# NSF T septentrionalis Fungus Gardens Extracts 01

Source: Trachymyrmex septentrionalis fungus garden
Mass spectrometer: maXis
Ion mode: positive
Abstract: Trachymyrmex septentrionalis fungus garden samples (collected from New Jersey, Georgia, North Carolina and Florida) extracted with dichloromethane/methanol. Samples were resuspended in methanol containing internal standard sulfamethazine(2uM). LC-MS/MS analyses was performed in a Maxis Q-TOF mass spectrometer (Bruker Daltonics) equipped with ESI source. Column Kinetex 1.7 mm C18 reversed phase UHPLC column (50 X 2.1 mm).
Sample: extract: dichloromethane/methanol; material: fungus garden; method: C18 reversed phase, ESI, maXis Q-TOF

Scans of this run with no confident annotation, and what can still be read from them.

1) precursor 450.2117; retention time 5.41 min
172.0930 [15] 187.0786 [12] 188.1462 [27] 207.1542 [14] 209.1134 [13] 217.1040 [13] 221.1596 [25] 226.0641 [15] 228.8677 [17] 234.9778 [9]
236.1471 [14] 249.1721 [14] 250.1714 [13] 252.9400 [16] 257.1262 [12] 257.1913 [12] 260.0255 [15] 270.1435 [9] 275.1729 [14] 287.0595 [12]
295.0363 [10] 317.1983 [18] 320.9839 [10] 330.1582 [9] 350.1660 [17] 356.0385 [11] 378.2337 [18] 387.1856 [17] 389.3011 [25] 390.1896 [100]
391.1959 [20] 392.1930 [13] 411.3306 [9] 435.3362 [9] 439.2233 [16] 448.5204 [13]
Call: Tentative composition C23H32NO8+.

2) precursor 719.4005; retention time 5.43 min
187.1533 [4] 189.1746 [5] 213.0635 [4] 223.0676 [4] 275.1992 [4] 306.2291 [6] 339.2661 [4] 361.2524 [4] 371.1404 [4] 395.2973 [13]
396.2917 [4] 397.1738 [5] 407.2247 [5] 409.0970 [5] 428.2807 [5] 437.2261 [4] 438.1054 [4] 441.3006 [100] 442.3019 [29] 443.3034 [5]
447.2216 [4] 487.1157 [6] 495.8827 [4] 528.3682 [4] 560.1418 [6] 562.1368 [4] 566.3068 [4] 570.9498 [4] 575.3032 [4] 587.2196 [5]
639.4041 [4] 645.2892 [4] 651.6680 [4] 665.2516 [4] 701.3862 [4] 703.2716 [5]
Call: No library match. Formula candidates: C40H55N4O8+ (score 0.14, explains 65%). Mass differences fit C12H20O10 to 395.2973.

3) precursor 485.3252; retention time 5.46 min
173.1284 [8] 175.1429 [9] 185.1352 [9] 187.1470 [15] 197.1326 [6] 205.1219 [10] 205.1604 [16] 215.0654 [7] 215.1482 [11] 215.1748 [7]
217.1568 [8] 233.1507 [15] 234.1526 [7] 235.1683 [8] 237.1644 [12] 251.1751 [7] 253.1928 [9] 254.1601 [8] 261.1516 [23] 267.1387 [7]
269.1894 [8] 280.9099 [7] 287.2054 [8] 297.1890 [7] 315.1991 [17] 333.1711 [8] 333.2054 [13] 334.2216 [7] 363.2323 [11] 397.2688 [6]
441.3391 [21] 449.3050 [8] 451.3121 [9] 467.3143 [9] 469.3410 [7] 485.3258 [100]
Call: Composition C30H45O5+; not identified further.

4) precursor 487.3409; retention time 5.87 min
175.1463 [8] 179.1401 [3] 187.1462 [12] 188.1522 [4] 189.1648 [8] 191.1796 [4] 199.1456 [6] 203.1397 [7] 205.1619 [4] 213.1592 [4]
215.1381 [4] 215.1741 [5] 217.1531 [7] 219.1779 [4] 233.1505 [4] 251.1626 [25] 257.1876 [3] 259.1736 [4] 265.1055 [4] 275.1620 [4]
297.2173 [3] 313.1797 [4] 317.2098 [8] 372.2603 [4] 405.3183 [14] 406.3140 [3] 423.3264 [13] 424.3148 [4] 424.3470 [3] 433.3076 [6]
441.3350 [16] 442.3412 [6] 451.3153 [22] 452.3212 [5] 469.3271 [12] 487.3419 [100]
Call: Composition C30H47O5+; not identified further.

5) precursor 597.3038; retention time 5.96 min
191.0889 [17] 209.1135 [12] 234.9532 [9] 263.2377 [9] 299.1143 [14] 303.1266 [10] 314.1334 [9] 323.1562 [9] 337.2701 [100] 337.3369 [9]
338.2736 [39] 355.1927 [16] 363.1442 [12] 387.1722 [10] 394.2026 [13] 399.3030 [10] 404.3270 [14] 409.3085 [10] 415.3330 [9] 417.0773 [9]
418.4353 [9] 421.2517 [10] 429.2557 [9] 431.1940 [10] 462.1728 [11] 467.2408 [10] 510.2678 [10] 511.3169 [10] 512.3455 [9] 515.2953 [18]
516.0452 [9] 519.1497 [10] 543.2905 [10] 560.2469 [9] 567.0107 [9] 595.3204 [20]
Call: Tentative composition C27H50O12P+. This scan alone may not settle the call.

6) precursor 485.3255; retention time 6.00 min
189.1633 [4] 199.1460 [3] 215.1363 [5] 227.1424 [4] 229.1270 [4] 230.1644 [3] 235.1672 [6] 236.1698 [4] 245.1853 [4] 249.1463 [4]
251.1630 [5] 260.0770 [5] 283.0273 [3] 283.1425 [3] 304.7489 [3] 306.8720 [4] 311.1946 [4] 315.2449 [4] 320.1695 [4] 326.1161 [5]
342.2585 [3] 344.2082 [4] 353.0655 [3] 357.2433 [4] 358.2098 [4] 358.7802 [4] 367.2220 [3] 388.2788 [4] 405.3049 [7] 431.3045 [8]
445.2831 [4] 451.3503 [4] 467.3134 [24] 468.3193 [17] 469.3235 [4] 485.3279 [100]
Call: Composition C30H45O5+; not identified further.

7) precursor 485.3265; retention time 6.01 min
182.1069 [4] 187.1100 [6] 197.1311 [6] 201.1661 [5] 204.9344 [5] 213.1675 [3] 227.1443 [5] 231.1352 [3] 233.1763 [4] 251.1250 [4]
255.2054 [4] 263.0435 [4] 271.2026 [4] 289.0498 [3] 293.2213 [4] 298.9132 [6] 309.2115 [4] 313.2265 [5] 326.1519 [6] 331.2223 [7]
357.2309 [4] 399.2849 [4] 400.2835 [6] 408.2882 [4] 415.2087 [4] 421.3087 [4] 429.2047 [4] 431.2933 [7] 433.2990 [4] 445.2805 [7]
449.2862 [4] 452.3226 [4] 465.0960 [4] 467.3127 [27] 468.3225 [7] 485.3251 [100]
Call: Tentative composition C30H45O5+.

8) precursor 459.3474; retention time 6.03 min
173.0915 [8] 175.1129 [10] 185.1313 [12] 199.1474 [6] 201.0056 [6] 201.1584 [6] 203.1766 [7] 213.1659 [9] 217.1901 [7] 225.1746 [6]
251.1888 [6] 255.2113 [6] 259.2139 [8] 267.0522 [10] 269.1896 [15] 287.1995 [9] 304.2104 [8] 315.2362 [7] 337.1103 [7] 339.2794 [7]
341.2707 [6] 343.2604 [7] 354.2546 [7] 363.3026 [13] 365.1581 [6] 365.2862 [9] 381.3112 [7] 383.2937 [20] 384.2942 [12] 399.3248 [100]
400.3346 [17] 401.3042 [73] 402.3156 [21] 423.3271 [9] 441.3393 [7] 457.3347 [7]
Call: Tentatively Tigogenin acetate, CC(=O)OC1CCC2(C)C(CCC3C2CCC2(C)C3CC3OC4(CCC(C)CO4)C(C)C32)C1 (C29H46O4, [M+H]+).
Structure candidates for C29H46O4 [M+H]+, most likely first: Tigogenin acetate, CC(=O)OC1CCC2(C)C(CCC3C2CCC2(C)C3CC3OC4(CCC(C)CO4)C(C)C32)C1: 51% | not listed: 49%
Peak formulas, by exact mass: m/z 199.1474 C15H19+ | m/z 255.2113 C19H27+ | m/z 269.1896 C19H25O+ | m/z 287.1995 C19H27O2+ | m/z 363.3026 C27H39+ (loss of C2H8O4) | m/z 383.2937 C26H39O2+ (loss of C3H8O2) | m/z 399.3248 C27H43O2+ (loss of C2H4O2) | m/z 400.3346 C27H44O2+• | m/z 401.3042 C26H41O3+ (loss of C3H6O) | m/z 423.3271 C29H43O2+ (loss of 2 H2O)

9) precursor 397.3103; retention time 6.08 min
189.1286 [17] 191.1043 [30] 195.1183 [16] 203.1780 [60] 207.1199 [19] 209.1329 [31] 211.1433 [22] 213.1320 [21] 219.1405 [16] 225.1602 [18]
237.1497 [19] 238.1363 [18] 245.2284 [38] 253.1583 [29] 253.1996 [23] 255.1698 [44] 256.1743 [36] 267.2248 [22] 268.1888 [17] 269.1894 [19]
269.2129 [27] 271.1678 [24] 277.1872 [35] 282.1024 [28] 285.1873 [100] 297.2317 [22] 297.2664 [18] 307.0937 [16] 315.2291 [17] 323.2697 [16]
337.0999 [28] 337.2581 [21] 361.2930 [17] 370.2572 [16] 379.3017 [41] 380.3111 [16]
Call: Tentative composition C27H41O2+. This scan alone may not settle the call. Much of the strong signal is not assigned to this ion.

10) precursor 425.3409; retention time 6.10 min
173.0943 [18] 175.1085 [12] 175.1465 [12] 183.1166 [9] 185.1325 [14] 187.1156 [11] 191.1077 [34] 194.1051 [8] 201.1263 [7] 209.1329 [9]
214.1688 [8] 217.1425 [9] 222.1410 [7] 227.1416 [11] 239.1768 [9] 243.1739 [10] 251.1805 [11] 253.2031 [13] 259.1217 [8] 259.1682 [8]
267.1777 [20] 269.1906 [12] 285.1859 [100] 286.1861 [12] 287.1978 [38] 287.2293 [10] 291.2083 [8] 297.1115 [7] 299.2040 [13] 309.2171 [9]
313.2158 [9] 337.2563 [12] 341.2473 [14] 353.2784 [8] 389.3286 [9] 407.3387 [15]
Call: Tentative composition C29H45O2+.

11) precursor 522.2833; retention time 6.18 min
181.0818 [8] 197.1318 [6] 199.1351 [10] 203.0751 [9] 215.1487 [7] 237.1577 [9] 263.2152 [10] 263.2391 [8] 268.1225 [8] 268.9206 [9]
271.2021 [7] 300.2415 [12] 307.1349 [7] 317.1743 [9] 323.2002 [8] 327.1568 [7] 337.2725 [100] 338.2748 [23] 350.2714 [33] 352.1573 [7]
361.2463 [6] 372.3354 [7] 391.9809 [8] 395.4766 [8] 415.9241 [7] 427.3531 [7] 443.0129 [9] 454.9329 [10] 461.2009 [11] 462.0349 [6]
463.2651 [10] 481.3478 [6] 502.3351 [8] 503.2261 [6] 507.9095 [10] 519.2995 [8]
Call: Tentative composition C24H45NO9P+. Class: Glycerophospholipids.
Peak formulas, by exact mass: m/z 197.1318 C15H17+ | m/z 323.2002 C22H27O2+ | m/z 327.1568 C13H28O7P+ | m/z 337.2725 C21H37O3+

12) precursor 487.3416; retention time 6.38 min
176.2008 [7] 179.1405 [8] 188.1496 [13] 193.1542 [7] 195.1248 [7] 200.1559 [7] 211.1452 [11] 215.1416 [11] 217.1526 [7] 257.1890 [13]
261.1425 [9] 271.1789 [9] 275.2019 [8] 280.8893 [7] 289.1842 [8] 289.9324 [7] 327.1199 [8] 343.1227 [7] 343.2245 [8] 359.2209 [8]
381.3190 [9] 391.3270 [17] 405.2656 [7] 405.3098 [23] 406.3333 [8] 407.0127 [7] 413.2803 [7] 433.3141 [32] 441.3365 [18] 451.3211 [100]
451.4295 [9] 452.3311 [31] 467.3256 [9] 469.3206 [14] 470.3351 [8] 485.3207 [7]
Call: Composition C30H47O5+; not identified further.

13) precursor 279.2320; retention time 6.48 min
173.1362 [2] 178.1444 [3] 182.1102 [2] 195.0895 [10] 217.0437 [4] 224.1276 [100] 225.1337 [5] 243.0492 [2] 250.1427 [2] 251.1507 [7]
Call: Tentative composition C18H31O2+. Much of the strong signal is not assigned to this ion.

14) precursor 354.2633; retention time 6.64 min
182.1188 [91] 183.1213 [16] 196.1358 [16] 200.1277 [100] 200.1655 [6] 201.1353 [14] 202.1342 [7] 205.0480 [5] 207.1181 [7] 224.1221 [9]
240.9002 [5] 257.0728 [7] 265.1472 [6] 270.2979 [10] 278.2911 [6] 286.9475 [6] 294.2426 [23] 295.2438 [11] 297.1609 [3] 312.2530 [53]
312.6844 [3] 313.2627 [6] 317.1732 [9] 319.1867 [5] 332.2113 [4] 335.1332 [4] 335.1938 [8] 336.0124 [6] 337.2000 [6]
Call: Tentative composition C20H36NO4+. This scan alone may not settle the call.
Peak formulas, by exact mass: m/z 200.1277 C10H18NO3+ | m/z 294.2426 C18H32NO2+ (loss of C2H4O2) | m/z 312.2530 C18H34NO3+ (loss of C2H2O)

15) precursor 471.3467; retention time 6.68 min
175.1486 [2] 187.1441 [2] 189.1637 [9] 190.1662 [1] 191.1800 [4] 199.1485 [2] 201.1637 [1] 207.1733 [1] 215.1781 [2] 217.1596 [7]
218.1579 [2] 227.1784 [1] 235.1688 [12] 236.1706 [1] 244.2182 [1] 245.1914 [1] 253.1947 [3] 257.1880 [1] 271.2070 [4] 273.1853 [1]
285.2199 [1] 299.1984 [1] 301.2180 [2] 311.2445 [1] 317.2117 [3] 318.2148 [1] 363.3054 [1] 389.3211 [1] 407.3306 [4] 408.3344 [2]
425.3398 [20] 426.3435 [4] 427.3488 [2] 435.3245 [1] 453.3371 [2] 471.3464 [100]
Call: Tentatively enoxolone, CC1(C(=O)O)CCC2(C)CCC3(C)C(=CC(=O)C4C5(C)CCC(O)C(C)(C)C5CCC43C)C2C1 (C30H46O4, [M+H]+).
Structure candidates for C30H46O4 [M+H]+, most likely first: enoxolone, CC1(C(=O)O)CCC2(C)CCC3(C)C(=CC(=O)C4C5(C)CCC(O)C(C)(C)C5CCC43C)C2C1: 59% | Obtusilin, CC1CCC2(C(=O)O)CCC3(C)C(=CC(=O)C4C5(C)CCC(O)C(C)(C)C5CCC43C)C2C1C: 7% | CC1(C)CCC2(C(=O)O)CCC3(C)C(=CC(=O)C4C5(C)CCC(O)C(C)(C)C5CCC43C)C2C1: 5% | not listed: 29%
Peak formulas, by exact mass: m/z 175.1486 C13H19+ | m/z 189.1637 C14H21+ | m/z 191.1800 C14H23+ | m/z 199.1485 C15H19+ | m/z 201.1637 C15H21+ | m/z 207.1733 C14H23O+ | m/z 227.1784 C17H23+ | m/z 235.1688 C15H23O2+ | m/z 253.1947 C19H25+ | m/z 273.1853 C18H25O2+ | m/z 285.2199 C20H29O+ | m/z 317.2117 C20H29O3+ | m/z 363.3054 C27H39+ | m/z 389.3211 C29H41+ (loss of CH6O4) | m/z 407.3306 C29H43O+ (loss of CH2O2 + H2O) | m/z 425.3398 C29H45O2+ (loss of CH2O2) | m/z 435.3245 C30H43O2+ (loss of 2 H2O) | m/z 453.3371 C30H45O3+ (loss of H2O) | m/z 471.3464 C30H47O4+ (precursor)

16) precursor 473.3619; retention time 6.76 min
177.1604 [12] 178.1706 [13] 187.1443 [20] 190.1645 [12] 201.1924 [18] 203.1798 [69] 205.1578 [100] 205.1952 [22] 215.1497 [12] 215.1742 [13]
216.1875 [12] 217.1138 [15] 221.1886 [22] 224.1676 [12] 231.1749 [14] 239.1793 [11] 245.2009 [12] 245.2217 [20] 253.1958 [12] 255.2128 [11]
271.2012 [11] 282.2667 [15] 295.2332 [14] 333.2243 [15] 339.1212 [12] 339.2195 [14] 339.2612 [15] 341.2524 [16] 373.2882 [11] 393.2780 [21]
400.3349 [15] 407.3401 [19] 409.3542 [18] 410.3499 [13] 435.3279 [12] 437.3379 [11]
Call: Ion C30H49O4+, likely [M+H]+ of C30H48O4; structure open. Much of the strong signal is not assigned to this ion.
